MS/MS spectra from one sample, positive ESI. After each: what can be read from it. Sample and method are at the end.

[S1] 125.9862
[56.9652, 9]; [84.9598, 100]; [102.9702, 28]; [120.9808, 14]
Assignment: Likely calcium adduct ion: CaC3H4NO2+. Estimated probability 0.65. It comes off at 5.3 min.

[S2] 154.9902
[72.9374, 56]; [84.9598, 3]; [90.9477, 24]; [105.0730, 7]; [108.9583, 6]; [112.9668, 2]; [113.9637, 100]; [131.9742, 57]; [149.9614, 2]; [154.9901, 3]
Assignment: Likely inorganic or metal-containing ion. Estimated probability 0.80. It comes off at 5.3 min.

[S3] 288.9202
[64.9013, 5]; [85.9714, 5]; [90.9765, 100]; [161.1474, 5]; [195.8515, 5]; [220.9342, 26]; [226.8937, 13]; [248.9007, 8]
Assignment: Likely inorganic or metal-containing ion. Estimated probability 0.80. It comes off at 5.5 min.

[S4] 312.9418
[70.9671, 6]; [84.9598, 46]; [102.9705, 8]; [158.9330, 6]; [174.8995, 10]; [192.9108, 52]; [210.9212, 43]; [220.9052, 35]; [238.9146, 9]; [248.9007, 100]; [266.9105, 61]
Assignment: Likely inorganic or metal-containing ion. Estimated probability 0.80. It comes off at 5.5 min.

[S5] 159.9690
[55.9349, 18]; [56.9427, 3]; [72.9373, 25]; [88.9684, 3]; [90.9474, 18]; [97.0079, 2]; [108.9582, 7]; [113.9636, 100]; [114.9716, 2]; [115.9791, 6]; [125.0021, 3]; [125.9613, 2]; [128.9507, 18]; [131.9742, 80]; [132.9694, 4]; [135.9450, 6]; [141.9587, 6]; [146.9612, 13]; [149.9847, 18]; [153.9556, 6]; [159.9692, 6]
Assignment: Likely inorganic or metal-containing ion. Estimated probability 0.80. It comes off at 5.5 min.

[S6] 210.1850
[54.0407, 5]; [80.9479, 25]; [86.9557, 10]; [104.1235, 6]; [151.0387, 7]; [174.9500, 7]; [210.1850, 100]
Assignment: The ion is C13H24NO+. This scan alone may not settle the call. It comes off at 5.5 min.

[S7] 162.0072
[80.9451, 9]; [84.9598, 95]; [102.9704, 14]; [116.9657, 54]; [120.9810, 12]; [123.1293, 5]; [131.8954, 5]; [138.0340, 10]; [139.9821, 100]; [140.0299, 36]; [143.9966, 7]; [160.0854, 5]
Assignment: Likely inorganic or metal-containing ion. Estimated probability 0.80. It comes off at 5.5 min.

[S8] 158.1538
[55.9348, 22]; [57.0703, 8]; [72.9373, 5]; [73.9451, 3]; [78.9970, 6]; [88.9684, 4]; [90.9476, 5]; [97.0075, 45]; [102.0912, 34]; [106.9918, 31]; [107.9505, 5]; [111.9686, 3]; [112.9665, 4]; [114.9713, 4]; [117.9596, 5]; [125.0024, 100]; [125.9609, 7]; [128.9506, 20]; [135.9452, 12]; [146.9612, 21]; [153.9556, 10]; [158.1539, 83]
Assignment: Ion formula probably C9H20NO+. Some main peaks are unassigned, so the spectrum may be mixed. It comes off at 5.6 min.

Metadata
Organism: Homo sapiens
Acquired on: Q Exactive
Sample metadata: method: Kinetex 2.6 um C18; dose: dilution factor 625; material: serum (NIST SRM 1950); extract: 80% ethanol
Project: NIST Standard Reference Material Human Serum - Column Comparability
Tags: GNPS, NIST, Serum, Chromatography
Accession: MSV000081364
